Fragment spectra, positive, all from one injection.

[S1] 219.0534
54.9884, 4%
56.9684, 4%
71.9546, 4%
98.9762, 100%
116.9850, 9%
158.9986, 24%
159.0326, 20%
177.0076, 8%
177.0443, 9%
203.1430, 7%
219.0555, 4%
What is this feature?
Likely metal adduct ion. Elutes at 3.5 min.

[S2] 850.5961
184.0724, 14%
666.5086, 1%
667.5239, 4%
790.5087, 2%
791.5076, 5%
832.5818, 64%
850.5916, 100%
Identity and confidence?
Probably PC 40:6;O, C48H84NO9P, as [M+H]+. Elutes at 5.5 min.
Peak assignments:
- 184.0724 C9H12O4+•
- 667.5239 C43H72O3P+ loss of C5H13NO6
- 832.5818 C48H83NO8P+ loss of H2O
- 850.5916 C48H85NO9P+ (precursor)

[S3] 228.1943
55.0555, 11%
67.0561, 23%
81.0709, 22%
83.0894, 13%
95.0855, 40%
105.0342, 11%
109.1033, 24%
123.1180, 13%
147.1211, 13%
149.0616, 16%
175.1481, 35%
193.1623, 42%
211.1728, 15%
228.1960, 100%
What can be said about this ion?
The ion is C13H26NO2+. Elutes at 3.1 min.

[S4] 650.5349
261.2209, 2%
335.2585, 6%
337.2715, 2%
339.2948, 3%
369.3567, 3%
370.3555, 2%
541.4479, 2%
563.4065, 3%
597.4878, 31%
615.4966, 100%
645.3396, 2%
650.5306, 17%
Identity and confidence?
Likely formula C39H68O6 ([M+NH4]+, ion C39H72NO6+). Likely class: Glycerolipids. Elutes at 5.6 min.
Peak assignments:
- 335.2585 C21H35O3+
- 597.4878 C39H65O4+ loss of 2 H2O + NH3
- 615.4966 C39H67O5+ loss of H2O + NH3
- 650.5306 C39H72NO6+ (precursor)

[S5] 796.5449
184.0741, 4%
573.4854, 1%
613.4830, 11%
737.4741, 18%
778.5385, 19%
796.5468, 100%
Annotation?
A weak lead: PC 34:2;O, C42H80NO9P, [M+Na]+. This ion alone may not settle the call. Elutes at 4.4 min.
Peak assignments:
- 737.4741 C39H71NaO9P+ loss of C3H9N
- 778.5385 C42H78NNaO8P+ loss of H2O
- 796.5468 C42H80NNaO9P+ (precursor)

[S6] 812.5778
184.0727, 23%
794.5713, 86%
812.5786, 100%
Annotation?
Likely formula C45H82NO9P ([M+H]+, ion C45H83NO9P+). This scan alone may not settle the call. Elutes at 5.2 min.
Peak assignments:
- 184.0727 C5H15NO4P+
- 794.5713 C45H81NO8P+ loss of H2O
- 812.5786 C45H83NO9P+ (precursor)

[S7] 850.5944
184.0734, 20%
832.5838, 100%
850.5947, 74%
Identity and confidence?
A weak lead: PC 40:6;O, C48H84NO9P, [M+H]+. Elutes at 5.2 min.
Peak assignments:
- 184.0734 C5H15NO4P+
- 832.5838 C48H83NO8P+ loss of H2O
- 850.5947 C48H85NO9P+ (precursor)

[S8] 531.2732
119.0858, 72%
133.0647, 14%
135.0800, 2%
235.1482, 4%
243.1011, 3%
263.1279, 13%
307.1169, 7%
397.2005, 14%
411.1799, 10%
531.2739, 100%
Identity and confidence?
Tentative composition C33H39O6+. This ion alone may not settle the call. Elutes at 2.8 min.
Peak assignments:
- 119.0858 C9H11+
- 133.0647 C9H9O+
- 235.1482 C18H19+
- 263.1279 C15H19O4+
- 307.1169 C16H19O6+
- 397.2005 C24H29O5+ loss of C9H10O
- 411.1799 C24H27O6+ loss of C9H12
- 531.2739 C33H39O6+ (precursor)

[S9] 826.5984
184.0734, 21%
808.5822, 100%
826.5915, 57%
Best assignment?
Likely formula C46H84NO9P ([M+H]+, ion C46H85NO9P+). Likely class: Glycerophospholipids. Elutes at 5.7 min.
Peak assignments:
- 184.0734 C5H15NO4P+
- 808.5822 C46H83NO8P+ loss of H2O
- 826.5915 C46H85NO9P+ (precursor)

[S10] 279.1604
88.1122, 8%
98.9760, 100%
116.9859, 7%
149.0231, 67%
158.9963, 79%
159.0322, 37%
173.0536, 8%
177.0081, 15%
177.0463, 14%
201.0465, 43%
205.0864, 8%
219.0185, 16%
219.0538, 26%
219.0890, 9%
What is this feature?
Likely calcium adduct ion: CaC10H27N2O4+. Elutes at 5.6 min.

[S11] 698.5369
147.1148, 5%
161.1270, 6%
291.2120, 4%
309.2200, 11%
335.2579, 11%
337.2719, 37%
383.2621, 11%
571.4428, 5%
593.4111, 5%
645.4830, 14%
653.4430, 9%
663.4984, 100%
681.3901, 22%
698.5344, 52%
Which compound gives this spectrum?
Tentative composition C43H72NO6+. Elutes at 5.4 min.
Peak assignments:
- 291.2120 C22H27+
- 309.2200 C22H29O+
- 335.2579 C21H35O3+
- 383.2621 C28H33N+•
- 663.4984 C43H67O5+ loss of H2O + NH3
- 698.5344 C43H72NO6+ (precursor)

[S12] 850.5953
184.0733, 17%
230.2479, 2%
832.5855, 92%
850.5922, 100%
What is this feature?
Probably PC 40:6;O, C48H84NO9P, as [M+H]+. This scan alone may not settle the call. Elutes at 4.9 min.
Peak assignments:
- 184.0733 C5H15NO4P+
- 832.5855 C48H83NO8P+ loss of H2O
- 850.5922 C48H85NO9P+ (precursor)

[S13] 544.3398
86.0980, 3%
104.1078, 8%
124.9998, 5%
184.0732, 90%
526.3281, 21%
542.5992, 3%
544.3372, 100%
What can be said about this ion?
The ion is C26H52NNaO7P+. This ion alone may not settle the call. Elutes at 1.2 min.
Peak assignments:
- 104.1078 C5H14NO+
- 526.3281 C26H50NNaO6P+ loss of H2O
- 544.3372 C26H52NNaO7P+ (precursor)

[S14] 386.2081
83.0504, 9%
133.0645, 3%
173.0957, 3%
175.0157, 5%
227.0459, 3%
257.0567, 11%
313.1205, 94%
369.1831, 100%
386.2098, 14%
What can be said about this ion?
Tentative composition C19H33NO5P+. Elutes at 0.9 min.
Peak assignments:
- 175.0157 C6H8O4P+
- 257.0567 C11H14O5P+ loss of C8H19N
- 313.1205 C15H22O5P+ loss of C4H11N
- 369.1831 C19H30O5P+ loss of NH3
- 386.2098 C19H33NO5P+ (precursor)

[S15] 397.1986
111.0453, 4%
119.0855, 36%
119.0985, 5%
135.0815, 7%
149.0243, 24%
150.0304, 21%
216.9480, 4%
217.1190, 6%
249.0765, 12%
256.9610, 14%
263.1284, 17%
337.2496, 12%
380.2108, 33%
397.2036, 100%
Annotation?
Fragments with one fitting formula: 135.0815 C9H11O+, 119.0855 C9H11+. Elutes at 3.0 min.

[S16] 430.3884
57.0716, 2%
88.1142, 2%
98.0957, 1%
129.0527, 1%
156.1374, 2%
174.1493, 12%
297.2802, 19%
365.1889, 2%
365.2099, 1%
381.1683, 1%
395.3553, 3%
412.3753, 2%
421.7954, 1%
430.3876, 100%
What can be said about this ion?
Formula candidates: C25H52NO4+ (score 0.93, explains 45%). If right, neutral C25H51NO4, [M+H]+. Under C25H52NO4+: fragment formulas: 395.3553 C25H47O3+, 297.2802 C19H37O2+, 174.1493 C9H20NO2+, 98.0957 C6H12N+. Elutes at 4.4 min.

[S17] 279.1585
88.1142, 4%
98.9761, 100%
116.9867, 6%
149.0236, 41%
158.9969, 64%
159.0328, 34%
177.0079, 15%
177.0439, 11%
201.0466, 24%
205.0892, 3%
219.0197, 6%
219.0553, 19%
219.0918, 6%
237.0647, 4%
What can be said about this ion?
Likely calcium adduct ion: CaC10H27N2O4+. Elutes at 3.7 min.

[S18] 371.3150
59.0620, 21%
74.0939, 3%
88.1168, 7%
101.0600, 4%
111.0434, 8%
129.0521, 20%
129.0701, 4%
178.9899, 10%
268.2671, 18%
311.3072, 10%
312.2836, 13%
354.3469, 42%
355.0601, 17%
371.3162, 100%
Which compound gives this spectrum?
Tentative composition C22H43O4+. This spectrum alone may not be enough to confirm it. Elutes at 3.8 min.

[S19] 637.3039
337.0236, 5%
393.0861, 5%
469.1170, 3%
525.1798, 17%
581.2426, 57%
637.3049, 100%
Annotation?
Tentative composition C33H51O8P2+. This ion alone may not settle the call. Elutes at 2.8 min.
Peak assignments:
- 337.0236 C11H15O8P2+
- 393.0861 C15H23O8P2+
- 469.1170 C21H27O8P2+ loss of C12H24
- 525.1798 C25H35O8P2+ loss of C8H16
- 581.2426 C29H43O8P2+ loss of C4H8
- 637.3049 C33H51O8P2+ (precursor)

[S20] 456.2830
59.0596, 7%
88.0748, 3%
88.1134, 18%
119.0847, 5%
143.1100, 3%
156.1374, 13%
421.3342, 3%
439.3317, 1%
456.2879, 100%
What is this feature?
Fragments with one fitting formula: 88.0748 C4H10NO+, 59.0596 C2H7N2+. Elutes at 1.1 min.

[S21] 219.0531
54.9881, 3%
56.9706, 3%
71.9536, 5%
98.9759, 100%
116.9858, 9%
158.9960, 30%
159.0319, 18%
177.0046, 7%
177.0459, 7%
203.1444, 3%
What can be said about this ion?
Likely metal adduct ion. Elutes at 5.1 min.

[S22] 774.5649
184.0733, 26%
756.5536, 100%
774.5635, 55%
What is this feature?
Probably PC 34:2;O, C42H80NO9P, as [M+H]+. Elutes at 4.5 min.
Peak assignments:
- 184.0733 C5H15NO4P+
- 756.5536 C42H79NO8P+ loss of H2O
- 774.5635 C42H81NO9P+ (precursor)

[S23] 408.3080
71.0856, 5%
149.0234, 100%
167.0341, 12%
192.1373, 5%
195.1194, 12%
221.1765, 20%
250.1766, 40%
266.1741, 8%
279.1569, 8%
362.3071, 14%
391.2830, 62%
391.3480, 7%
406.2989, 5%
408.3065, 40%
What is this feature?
Likely formula C24H38O4 ([M+NH4]+, ion C24H42NO4+). Elutes at 3.1 min.
Peak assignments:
- 71.0856 C5H11+
- 149.0234 C8H5O3+
- 167.0341 C8H7O4+
- 221.1765 C11H25O4+ loss of C13H17N
- 266.1741 C15H24NO3+ loss of C9H18O
- 362.3071 C23H40NO2+ loss of CH2O2
- 391.2830 C24H39O4+ loss of NH3
Chance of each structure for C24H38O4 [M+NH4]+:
- Bis(2-ethylhexyl) terephthalate, CCCCC(CC)COC(=O)c1ccc(C(=O)OCC(CC)CCCC)cc1 (30%)
- bis(2-ethylhexyl) benzene-1,3-dicarboxylate, CCCCC(CC)COC(=O)c1cccc(C(=O)OCC(CC)CCCC)c1 (9%)
- dioctyl benzene-1,4-dicarboxylate, CCCCCCCCOC(=O)c1ccc(C(=O)OCCCCCCCC)cc1 (6%)
- bis(6-methylheptyl) benzene-1,3-dicarboxylate, CC(C)CCCCCOC(=O)c1cccc(C(=O)OCCCCCC(C)C)c1 (4%)
- dioctyl benzene-1,3-dicarboxylate, CCCCCCCCOC(=O)c1cccc(C(=O)OCCCCCCCC)c1 (4%)
- something else (47%)

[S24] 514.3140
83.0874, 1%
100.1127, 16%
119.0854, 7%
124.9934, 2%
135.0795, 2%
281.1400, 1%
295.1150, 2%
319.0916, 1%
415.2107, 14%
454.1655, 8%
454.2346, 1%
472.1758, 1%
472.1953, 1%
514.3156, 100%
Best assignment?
Fragments with one fitting formula: 119.0854 C9H11+, 100.1127 C6H14N+. Elutes at 0.6 min.

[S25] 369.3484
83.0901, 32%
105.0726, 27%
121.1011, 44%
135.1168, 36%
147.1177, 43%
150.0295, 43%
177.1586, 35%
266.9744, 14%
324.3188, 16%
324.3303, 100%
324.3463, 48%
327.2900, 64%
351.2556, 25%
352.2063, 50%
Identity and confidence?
Fragments with one fitting formula: 150.0295 C6H4N3O2+, 147.1177 C11H15+, 135.1168 C10H15+, 121.1011 C9H13+. Elutes at 4.2 min.

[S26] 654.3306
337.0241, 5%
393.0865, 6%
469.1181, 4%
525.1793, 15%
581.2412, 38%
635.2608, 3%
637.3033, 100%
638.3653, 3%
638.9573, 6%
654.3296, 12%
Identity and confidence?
[M+NH4]+ of C33H50O8P2; best candidate, uncertain: CC(C)(C)c1ccc(OP2(=O)OCC3(CO2)COP(=O)(Oc2ccc(C(C)(C)C)cc2C(C)(C)C)OC3)c(C(C)(C)C)c1. Elutes at 2.6 min.
Peak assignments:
- 337.0241 C11H15O8P2+
- 393.0865 C15H23O8P2+
- 469.1181 C21H27O8P2+ loss of C12H27N
- 525.1793 C25H35O8P2+ loss of C8H19N
- 581.2412 C29H43O8P2+ loss of C4H11N
- 637.3033 C33H51O8P2+ loss of NH3
- 654.3296 C33H54NO8P2+ (precursor)
Chance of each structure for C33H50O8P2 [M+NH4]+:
- CC(C)(C)c1ccc(OP2(=O)OCC3(CO2)COP(=O)(Oc2ccc(C(C)(C)C)cc2C(C)(C)C)OC3)c(C(C)(C)C)c1 (63%)
- something else (37%)

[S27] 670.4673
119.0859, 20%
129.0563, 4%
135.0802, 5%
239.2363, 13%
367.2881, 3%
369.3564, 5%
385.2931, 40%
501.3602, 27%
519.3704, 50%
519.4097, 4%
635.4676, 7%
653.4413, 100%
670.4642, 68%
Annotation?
Tentative composition C40H64NO7+. Elutes at 5.1 min.
Peak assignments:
- 119.0859 C9H11+
- 135.0802 C9H11O+
- 239.2363 C16H31O+
- 385.2931 C22H41O5+
- 501.3602 C31H49O5+ loss of C9H15NO2
- 519.3704 C31H51O6+ loss of C9H13NO
- 653.4413 C40H61O7+ loss of NH3
- 670.4642 C40H64NO7+ (precursor)

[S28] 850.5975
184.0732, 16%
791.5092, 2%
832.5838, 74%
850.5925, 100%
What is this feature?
Probably PC 40:6;O, C48H84NO9P, as [M+H]+. Elutes at 5.7 min.
Peak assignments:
- 184.0732 C5H15NO4P+
- 832.5838 C48H83NO8P+ loss of H2O
- 850.5925 C48H85NO9P+ (precursor)

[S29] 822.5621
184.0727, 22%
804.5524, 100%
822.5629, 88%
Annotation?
Probably PC 38:6;O, C46H80NO9P, as [M+H]+. Elutes at 4.2 min.
Peak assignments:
- 184.0727 C5H15NO4P+
- 804.5524 C46H79NO8P+ loss of H2O
- 822.5629 C46H81NO9P+ (precursor)

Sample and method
Organism or sample type: Rattus norvegicus
Time: 52 weeks of diet
Genotype: low capacity runner
Material: plasma
Feeding state: Fast
Treatment: ad libitum feeding
Method: reversed phase LC-QTOF
Project: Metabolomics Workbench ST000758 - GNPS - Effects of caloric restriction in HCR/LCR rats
